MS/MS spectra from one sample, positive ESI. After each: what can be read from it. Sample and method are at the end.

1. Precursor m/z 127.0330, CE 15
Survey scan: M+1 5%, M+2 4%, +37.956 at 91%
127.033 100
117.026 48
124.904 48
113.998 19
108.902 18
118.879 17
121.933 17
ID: Best ion formula, uncertain: C5H7N2S+. May be an in-source fragment. Some main peaks are unassigned, so the spectrum may be mixed. It comes off at 532 s.

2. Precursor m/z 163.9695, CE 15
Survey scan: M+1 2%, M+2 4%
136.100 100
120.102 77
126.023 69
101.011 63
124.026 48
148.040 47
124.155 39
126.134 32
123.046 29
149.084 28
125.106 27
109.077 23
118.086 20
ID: Unassigned. It comes off at 497 s.

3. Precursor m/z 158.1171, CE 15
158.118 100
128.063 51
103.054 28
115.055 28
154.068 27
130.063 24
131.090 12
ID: Best ion formula, uncertain: C8H16NO2+. Some main peaks are unassigned, so the spectrum may be mixed. The spectrum may be mixed. It comes off at 458 s.

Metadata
Instrument: Waters SYNAPT G2-S
